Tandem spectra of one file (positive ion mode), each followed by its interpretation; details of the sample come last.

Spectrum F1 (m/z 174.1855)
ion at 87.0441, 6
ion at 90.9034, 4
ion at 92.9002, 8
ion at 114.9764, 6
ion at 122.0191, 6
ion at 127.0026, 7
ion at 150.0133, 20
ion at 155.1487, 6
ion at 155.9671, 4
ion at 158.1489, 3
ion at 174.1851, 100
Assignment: Best ion formula, uncertain: C10H24NO+. This scan alone may not settle the call. Elutes at 2.4 min.

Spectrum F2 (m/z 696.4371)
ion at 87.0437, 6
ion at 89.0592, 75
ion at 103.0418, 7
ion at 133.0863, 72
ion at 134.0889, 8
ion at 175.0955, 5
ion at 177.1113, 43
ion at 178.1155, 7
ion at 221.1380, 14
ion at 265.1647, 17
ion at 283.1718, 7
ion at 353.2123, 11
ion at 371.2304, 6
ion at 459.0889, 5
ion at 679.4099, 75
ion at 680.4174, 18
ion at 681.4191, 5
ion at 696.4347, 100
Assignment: [M+NH4]+ of C30H62O16, probably HO-PEG15-OH, OCCOCCOCCOCCOCCOCCOCCOCCOCCOCCOCCOCCOCCOCCOCCO. Likely class: Organooxygen compounds. Elutes at 2.2 min.
Annotated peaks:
  m/z 696.4347 C30H66NO16+ (precursor)
  m/z 679.4099 C30H63O16+ (loss of NH3)
  m/z 353.2123 C26H27N+•
  m/z 265.1647 C12H25O6+
  m/z 221.1380 C10H21O5+
  m/z 177.1113 C8H17O4+
  m/z 175.0955 C8H15O4+
  m/z 133.0863 C6H13O3+
  m/z 89.0592 C4H9O2+
  m/z 87.0437 C4H7O2+
Possible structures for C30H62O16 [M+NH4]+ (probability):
  HO-PEG15-OH, OCCOCCOCCOCCOCCOCCOCCOCCOCCOCCOCCOCCOCCOCCOCCO 74%
  not listed 26%

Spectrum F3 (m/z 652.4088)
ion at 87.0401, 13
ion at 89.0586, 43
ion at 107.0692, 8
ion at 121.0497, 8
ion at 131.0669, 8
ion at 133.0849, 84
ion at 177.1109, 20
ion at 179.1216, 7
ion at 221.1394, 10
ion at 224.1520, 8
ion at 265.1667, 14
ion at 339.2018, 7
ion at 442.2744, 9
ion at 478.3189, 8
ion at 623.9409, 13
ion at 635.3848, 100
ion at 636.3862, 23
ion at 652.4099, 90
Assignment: Likely HO-PEG14-OH, OCCOCCOCCOCCOCCOCCOCCOCCOCCOCCOCCOCCOCCOCCO or a close isomer (C28H58O15, [M+NH4]+). Elutes at 1.6 min.
Annotated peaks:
  m/z 652.4099 C28H62NO15+ (precursor)
  m/z 635.3848 C28H59O15+ (loss of NH3)
  m/z 339.2018 C15H31O8+
  m/z 265.1667 C15H23NO3+•
  m/z 177.1109 C8H17O4+
  m/z 133.0849 C6H13O3+
  m/z 121.0497 C4H9O4+
  m/z 107.0692 C4H11O3+
  m/z 89.0586 C4H9O2+
Possible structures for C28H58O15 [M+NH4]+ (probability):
  HO-PEG14-OH, OCCOCCOCCOCCOCCOCCOCCOCCOCCOCCOCCOCCOCCOCCO 35%
  not listed 65%

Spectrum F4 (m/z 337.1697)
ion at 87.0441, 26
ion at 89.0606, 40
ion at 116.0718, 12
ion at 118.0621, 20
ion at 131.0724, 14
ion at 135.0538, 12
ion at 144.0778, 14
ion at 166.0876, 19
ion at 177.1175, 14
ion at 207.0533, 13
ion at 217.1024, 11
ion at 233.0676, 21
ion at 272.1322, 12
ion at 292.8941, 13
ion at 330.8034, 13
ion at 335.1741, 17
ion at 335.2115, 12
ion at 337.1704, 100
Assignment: By mass alone: 87.0441 C4H7O2+. Elutes at 1.7 min.

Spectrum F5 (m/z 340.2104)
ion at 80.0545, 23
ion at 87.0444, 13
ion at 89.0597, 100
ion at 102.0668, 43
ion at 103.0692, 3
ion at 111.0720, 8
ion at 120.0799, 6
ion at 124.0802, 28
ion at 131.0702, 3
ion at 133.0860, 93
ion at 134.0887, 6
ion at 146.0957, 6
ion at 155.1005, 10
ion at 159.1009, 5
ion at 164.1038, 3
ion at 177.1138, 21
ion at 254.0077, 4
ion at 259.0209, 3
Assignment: By mass alone: 146.0957 C10H12N+, 133.0860 C6H13O3+, 89.0597 C4H9O2+, 87.0444 C4H7O2+. Tentative formulas, best first: C18H30NO5+, score 0.32. Elutes at 2.2 min.

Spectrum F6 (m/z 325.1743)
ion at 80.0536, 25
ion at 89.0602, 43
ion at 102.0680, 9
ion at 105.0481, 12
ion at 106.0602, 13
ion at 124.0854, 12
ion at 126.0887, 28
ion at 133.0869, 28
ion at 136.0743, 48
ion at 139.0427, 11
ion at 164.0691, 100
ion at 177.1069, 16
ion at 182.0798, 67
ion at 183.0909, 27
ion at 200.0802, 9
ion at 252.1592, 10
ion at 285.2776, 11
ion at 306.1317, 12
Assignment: Best ion formula, uncertain: C16H25N2O5+. This spectrum alone may not be enough to confirm it. Elutes at 1.8 min.

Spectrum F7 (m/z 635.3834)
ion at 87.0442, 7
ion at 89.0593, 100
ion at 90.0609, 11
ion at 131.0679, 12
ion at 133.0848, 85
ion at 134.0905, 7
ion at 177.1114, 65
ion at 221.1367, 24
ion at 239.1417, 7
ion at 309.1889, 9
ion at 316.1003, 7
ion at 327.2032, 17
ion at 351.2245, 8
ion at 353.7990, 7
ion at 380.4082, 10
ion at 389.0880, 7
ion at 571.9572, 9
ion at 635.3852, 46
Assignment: [M+H]+ of C28H58O15, probably HO-PEG14-OH, OCCOCCOCCOCCOCCOCCOCCOCCOCCOCCOCCOCCOCCOCCO. Elutes at 1.7 min.
Annotated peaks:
  m/z 635.3852 C28H59O15+ (precursor)
  m/z 309.1889 C14H29O7+
  m/z 239.1417 C17H19O+
  m/z 177.1114 C8H17O4+
  m/z 133.0848 C6H13O3+
  m/z 89.0593 C4H9O2+
  m/z 87.0442 C4H7O2+
Possible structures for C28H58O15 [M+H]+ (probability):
  HO-PEG14-OH, OCCOCCOCCOCCOCCOCCOCCOCCOCCOCCOCCOCCOCCOCCO 85%
  not listed 15%

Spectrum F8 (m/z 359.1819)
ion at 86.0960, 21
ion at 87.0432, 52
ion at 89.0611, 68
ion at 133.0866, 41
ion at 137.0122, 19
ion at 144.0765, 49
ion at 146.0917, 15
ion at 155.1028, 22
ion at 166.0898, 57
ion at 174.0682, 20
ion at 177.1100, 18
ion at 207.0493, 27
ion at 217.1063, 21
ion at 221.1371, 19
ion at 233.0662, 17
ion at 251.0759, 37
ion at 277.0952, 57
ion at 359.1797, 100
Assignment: By mass alone: 146.0917 C5H12N3O2+, 144.0765 C5H10N3O2+, 86.0960 C5H12N+. Elutes at 2.1 min.

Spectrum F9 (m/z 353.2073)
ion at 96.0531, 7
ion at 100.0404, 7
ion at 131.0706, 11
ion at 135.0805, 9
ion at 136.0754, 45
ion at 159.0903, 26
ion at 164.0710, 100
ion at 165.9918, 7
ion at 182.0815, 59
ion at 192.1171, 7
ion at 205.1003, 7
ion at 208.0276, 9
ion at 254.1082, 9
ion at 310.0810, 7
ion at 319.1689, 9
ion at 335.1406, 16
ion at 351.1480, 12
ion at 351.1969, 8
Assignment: Best ion formula, uncertain: C18H29N2O5+. Elutes at 2.5 min.
Annotated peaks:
  m/z 205.1003 C16H13+
  m/z 182.0815 C9H12NO3+
  m/z 164.0710 C9H10NO2+
  m/z 136.0754 C8H10NO+
  m/z 135.0805 C9H11O+
  m/z 131.0706 C6H11O3+

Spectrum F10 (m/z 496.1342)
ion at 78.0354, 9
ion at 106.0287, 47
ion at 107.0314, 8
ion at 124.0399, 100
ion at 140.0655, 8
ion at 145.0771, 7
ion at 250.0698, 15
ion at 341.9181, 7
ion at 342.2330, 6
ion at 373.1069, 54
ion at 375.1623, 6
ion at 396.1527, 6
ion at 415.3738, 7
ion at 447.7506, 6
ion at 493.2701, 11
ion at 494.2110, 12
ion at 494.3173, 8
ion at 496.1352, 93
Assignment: Ion C24H22N3O9+, likely [M+H]+ of C24H21N3O9; structure open. This scan alone may not settle the call. Elutes at 1.5 min.
Annotated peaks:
  m/z 496.1352 C24H22N3O9+ (precursor)
  m/z 373.1069 C23H17O5+
  m/z 250.0698 C12H12NO5+
  m/z 124.0399 C6H6NO2+
  m/z 106.0287 C6H4NO+
Possible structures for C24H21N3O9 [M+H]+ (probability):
  O=C(OC1C(O)C(O)C(O)C(OC(=O)c2cccnc2)C1OC(=O)c1cccnc1)c1cccnc1 14%
  O=C(OC1C(O)C(O)C(OC(=O)c2cccnc2)C(OC(=O)c2cccnc2)C1O)c1cccnc1 14%
  O=C(OCC1OC(OC(=O)c2cccnc2)C(O)C(OC(=O)c2cccnc2)C1O)c1cccnc1 13%
  not listed 59%

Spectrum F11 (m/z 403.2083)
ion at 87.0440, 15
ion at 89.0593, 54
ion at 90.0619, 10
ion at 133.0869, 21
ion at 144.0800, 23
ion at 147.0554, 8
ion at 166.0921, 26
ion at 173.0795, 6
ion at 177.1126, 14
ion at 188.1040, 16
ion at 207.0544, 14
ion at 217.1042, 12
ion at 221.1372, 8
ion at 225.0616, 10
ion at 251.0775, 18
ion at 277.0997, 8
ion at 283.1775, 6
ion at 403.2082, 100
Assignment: By mass alone: 144.0800 C10H10N+, 89.0593 C4H9O2+, 87.0440 C4H7O2+. Elutes at 2.3 min.

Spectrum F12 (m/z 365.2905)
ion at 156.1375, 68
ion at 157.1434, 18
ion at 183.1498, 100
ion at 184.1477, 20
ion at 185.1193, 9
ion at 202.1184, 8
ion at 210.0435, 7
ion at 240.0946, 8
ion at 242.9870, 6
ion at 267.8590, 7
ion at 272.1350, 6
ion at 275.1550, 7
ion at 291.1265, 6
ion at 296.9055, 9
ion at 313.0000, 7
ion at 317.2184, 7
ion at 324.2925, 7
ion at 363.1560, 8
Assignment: Ion formula C20H37N4O2+; adduct and structure open. This scan alone may not settle the call. Elutes at 1.3 min.
Annotated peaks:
  m/z 183.1498 C10H19N2O+
  m/z 156.1375 C9H18NO+

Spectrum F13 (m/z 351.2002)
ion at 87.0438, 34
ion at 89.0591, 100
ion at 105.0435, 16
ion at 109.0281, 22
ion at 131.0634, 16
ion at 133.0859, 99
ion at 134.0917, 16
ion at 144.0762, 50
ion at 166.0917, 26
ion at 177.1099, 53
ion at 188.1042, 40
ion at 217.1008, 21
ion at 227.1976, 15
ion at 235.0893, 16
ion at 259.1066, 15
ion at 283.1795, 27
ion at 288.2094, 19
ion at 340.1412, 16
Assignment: By mass alone: 144.0762 C5H10N3O2+, 133.0859 C6H13O3+, 109.0281 C6H5O2+, 89.0591 C4H9O2+, 87.0438 C4H7O2+. Elutes at 2.1 min.

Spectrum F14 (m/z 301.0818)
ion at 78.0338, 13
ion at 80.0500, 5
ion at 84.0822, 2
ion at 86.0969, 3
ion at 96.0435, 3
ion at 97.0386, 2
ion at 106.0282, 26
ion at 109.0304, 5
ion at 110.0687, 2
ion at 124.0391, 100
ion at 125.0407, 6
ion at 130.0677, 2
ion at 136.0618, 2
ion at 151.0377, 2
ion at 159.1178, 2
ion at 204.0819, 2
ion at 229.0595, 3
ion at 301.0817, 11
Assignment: By mass alone: 124.0391 C6H6NO2+, 78.0338 C5H4N+. Elutes at 2.3 min.

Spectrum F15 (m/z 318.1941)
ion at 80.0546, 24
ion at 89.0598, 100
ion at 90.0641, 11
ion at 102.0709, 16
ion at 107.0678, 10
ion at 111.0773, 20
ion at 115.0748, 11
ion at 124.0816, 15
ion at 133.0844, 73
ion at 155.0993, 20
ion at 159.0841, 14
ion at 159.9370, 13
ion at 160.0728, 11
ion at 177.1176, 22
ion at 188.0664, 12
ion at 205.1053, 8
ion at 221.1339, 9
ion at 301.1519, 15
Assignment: By mass alone: 115.0748 C6H11O2+, 89.0598 C4H9O2+. Elutes at 1.7 min.

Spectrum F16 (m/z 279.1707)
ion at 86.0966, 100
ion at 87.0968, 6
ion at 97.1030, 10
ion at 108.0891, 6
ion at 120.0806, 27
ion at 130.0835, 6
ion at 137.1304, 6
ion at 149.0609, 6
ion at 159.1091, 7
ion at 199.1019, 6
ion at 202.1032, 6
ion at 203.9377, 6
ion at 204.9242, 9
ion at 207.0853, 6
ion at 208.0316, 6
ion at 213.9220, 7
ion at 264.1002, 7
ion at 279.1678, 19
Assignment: Best ion formula, uncertain: C15H23N2O3+. Elutes at 2.4 min.
Annotated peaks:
  m/z 279.1678 C15H23N2O3+ (precursor)
  m/z 120.0806 C8H10N+
  m/z 86.0966 C5H12N+

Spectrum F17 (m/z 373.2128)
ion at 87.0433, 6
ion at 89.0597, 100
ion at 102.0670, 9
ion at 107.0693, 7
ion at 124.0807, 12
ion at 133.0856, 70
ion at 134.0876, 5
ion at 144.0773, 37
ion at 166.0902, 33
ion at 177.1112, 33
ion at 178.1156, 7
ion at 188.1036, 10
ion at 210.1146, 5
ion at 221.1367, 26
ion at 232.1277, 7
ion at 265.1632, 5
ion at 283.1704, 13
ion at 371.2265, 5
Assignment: Probably not a sample metabolite as such: magnesium adduct ion, MgC11H33N4O8+. Elutes at 2.2 min.

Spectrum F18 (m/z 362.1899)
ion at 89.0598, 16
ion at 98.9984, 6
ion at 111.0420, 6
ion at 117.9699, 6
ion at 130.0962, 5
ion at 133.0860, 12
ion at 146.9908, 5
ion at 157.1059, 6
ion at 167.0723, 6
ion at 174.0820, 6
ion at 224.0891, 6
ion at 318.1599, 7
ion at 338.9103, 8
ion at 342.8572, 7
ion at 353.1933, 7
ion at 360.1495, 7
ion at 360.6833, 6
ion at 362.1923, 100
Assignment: By mass alone: 133.0860 C6H13O3+, 89.0598 C4H9O2+. Elutes at 2.1 min.

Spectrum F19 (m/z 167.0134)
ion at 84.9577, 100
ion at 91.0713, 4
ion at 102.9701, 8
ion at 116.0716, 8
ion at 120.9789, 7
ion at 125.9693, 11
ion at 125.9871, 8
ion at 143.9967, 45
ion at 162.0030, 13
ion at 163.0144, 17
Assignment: Reads as inorganic or metal-containing ion. Elutes at 1.9 min.

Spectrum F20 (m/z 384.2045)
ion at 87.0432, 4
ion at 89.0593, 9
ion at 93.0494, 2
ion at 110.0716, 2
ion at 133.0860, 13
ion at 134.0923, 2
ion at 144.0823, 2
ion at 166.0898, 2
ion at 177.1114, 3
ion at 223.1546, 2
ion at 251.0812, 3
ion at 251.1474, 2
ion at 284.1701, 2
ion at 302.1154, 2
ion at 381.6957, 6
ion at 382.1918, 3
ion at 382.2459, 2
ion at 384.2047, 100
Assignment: By mass alone: 133.0860 C6H13O3+, 89.0593 C4H9O2+. Elutes at 2.2 min.

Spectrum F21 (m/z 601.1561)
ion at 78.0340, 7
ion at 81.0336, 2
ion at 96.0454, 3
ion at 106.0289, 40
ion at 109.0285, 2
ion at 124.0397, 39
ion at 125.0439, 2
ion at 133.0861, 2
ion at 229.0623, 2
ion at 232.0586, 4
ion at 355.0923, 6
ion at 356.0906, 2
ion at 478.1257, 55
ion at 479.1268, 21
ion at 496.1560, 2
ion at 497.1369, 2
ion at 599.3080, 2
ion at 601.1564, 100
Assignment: Likely Nicofuranose, O=C(OCC1OC(O)(COC(=O)c2cccnc2)C(OC(=O)c2cccnc2)C1OC(=O)c1cccnc1)c1cccnc1 or a close isomer (C30H24N4O10, [M+H]+). Elutes at 2.4 min.
Annotated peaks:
  m/z 601.1564 C30H25N4O10+ (precursor)
  m/z 355.0923 C18H15N2O6+
  m/z 124.0397 C6H6NO2+
  m/z 106.0289 C6H4NO+
  m/z 78.0340 C5H4N+
Possible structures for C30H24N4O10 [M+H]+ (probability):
  Nicofuranose, O=C(OCC1OC(O)(COC(=O)c2cccnc2)C(OC(=O)c2cccnc2)C1OC(=O)c1cccnc1)c1cccnc1 37%
  O=C(OC1C(O)C(O)C(OC(=O)c2cccnc2)C(OC(=O)c2cccnc2)C1OC(=O)c1cccnc1)c1cccnc1 8%
  O=C(OCC1OC(OC(=O)c2cccnc2)C(OC(=O)c2cccnc2)C(OC(=O)c2cccnc2)C1O)c1cccnc1 (in silico) 3%
  O=C(OCC1OC(OC(=O)c2cccnc2)C(O)C(OC(=O)c2cccnc2)C1OC(=O)c1cccnc1)c1cccnc1 (in silico) 3%
  not listed 49%

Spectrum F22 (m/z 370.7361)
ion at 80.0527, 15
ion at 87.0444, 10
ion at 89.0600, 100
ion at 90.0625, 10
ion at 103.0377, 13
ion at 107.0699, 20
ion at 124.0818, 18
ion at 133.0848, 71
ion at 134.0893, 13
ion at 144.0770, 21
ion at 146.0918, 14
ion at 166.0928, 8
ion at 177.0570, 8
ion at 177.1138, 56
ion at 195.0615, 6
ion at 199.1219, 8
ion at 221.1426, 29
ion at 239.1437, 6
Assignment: By mass alone: 146.0918 C5H12N3O2+, 107.0699 C4H11O3+, 89.0600 C4H9O2+, 87.0444 C4H7O2+. Elutes at 2.3 min.

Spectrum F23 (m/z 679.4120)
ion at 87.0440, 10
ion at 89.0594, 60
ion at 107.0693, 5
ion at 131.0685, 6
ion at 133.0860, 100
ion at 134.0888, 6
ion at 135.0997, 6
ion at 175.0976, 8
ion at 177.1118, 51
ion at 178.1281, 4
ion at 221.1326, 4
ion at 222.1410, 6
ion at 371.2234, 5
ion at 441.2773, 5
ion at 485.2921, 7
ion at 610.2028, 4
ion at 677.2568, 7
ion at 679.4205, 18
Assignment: Tentatively HO-PEG15-OH, OCCOCCOCCOCCOCCOCCOCCOCCOCCOCCOCCOCCOCCOCCOCCO (C30H62O16, [M+H]+). Elutes at 2.2 min.
Annotated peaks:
  m/z 177.1118 C8H17O4+
  m/z 133.0860 C6H13O3+
  m/z 107.0693 C4H11O3+
  m/z 89.0594 C4H9O2+
  m/z 87.0440 C4H7O2+
Possible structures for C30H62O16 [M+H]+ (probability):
  HO-PEG15-OH, OCCOCCOCCOCCOCCOCCOCCOCCOCCOCCOCCOCCOCCOCCOCCO 66%
  not listed 34%

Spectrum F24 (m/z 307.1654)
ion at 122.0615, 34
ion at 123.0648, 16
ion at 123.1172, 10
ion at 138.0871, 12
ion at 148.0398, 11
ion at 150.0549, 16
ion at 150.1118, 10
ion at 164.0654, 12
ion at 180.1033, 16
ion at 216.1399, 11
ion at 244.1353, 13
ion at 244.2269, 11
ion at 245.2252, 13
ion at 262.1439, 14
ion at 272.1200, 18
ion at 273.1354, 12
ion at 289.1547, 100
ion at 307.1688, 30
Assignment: Best ion formula, uncertain: C16H23N2O4+. This spectrum alone may not be enough to confirm it. Elutes at 2.5 min.
Annotated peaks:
  m/z 289.1547 C16H21N2O3+ (loss of H2O)
  m/z 273.1354 C16H19NO3+•
  m/z 262.1439 C15H20NO3+ (loss of CH3NO)
  m/z 150.1118 C6H16NO3+
  m/z 150.0549 C8H8NO2+
  m/z 148.0398 C8H6NO2+
  m/z 123.1172 C9H15+

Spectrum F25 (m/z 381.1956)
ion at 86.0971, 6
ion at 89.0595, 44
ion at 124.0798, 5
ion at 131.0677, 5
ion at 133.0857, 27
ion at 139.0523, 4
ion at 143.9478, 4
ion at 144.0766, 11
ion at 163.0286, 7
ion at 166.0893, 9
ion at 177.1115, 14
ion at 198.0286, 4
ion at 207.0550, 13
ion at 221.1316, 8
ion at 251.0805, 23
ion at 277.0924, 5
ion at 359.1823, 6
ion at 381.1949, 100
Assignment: By mass alone: 144.0766 C5H10N3O2+, 133.0857 C6H13O3+, 89.0595 C4H9O2+. Elutes at 2.2 min.

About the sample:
Organism: Homo sapiens
Instrument: maXis
Extract: 90% ethanol-water
Material: feces (swab extract)
Dataset: AMG Veg 500 09222016
Tags: fecal, American Gut, plant eaters
